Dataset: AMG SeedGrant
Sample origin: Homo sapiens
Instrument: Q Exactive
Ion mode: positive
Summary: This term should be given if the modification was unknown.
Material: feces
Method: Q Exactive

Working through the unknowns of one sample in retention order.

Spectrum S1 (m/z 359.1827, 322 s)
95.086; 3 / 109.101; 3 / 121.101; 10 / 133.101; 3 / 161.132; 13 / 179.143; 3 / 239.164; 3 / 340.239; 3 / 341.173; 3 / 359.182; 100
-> Small ions: 161.132 C12H17+, 133.101 C10H13+, 121.101 C9H13+, 109.101 C8H13+, 95.086 C7H11+.

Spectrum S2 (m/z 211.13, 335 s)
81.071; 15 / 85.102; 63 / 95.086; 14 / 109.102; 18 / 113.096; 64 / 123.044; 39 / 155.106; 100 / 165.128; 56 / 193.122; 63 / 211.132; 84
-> Small ions: 113.096 C7H13O+, 85.102 C6H13+.

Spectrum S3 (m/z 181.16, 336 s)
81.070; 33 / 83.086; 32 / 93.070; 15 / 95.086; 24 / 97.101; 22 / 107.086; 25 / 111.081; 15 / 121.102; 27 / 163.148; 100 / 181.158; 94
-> Small ions: 163.148 C12H19+, 121.102 C9H13+, 111.081 C7H11O+, 107.086 C8H11+, 97.101 C7H13+, 95.086 C7H11+, 93.070 C7H9+, 83.086 C6H11+, 81.070 C6H9+.

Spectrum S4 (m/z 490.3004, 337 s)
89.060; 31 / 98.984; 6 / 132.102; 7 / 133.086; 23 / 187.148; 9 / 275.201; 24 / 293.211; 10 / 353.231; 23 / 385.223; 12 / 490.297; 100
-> Small ions: 133.086 C6H13O3+, 132.102 C6H14NO2+, 89.060 C4H9O2+. Possible markers: 133.086 (polyethylene glycol unit), 89.060 (polyethylene glycol unit).

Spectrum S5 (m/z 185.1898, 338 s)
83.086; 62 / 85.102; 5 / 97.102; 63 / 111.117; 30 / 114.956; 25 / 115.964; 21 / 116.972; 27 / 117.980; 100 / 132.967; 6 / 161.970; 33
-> Small ions: 111.117 C8H15+, 97.102 C7H13+, 85.102 C6H13+, 83.086 C6H11+.

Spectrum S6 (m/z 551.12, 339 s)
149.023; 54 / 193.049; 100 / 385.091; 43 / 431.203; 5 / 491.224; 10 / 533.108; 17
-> No annotation.

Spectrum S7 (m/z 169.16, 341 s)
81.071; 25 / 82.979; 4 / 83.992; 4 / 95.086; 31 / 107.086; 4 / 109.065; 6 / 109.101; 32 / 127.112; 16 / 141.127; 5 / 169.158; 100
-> Small ions: 127.112 C8H15O+, 109.101 C8H13+, 95.086 C7H11+, 81.071 C6H9+.

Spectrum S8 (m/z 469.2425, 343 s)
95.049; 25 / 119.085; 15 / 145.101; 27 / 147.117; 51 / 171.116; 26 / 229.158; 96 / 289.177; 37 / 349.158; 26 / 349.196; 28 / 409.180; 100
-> Small ions: 171.116 C13H15+, 147.117 C11H15+, 145.101 C11H13+, 119.085 C9H11+, 95.049 C6H7O+.
